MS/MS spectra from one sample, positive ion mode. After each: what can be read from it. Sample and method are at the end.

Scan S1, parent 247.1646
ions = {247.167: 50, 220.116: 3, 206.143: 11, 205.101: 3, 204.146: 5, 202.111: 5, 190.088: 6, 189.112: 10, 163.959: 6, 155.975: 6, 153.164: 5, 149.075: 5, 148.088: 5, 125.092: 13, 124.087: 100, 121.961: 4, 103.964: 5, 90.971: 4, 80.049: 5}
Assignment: The ion is C12H19N6+. A better scan would help confirm this. tR 878 s.
Peak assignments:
- 247.167 C12H19N6+ (precursor)
- 189.112 C10H13N4+ (C2H6N2 lost)
- 124.087 C6H10N3+
- 80.049 C5H6N+

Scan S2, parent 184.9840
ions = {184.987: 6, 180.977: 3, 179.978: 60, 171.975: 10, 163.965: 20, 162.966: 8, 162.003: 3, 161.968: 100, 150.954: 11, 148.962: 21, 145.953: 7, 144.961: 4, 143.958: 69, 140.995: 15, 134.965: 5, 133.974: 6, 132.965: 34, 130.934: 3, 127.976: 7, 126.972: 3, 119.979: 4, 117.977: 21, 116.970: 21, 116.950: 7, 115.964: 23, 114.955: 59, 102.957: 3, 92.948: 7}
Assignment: Likely inorganic or metal-containing ion. tR 880 s.

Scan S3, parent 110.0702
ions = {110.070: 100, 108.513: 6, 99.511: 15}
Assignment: The ion is C5H8N3+. A better scan would help confirm this. tR 877 s.

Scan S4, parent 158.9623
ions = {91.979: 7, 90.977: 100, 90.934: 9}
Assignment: Probably not a sample metabolite as such: salt cluster ion, C2H2O4Na3+. A better scan would help confirm this. tR 868 s.

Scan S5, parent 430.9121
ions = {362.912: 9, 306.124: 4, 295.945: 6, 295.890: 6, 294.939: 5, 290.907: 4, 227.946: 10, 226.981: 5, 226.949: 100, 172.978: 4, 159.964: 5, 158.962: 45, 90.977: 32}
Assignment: Likely inorganic or metal-containing ion. tR 874 s.

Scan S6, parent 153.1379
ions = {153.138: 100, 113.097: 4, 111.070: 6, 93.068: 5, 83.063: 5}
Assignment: Best ion formula, uncertain: C9H17N2+. A better scan would help confirm this. tR 875 s.

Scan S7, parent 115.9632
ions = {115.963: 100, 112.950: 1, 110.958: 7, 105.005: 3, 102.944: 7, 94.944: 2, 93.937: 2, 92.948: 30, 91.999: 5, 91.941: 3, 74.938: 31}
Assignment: Likely inorganic or metal-containing ion. tR 880 s.

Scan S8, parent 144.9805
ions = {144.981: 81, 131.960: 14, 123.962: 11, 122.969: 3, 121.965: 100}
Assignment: Likely inorganic or metal-containing ion. A better scan would help confirm this. tR 875 s.

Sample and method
Organism: Citrus sinensis
Acquired on: maXis 4G
Material: leaf
Extract: ethanol (100%)
Study: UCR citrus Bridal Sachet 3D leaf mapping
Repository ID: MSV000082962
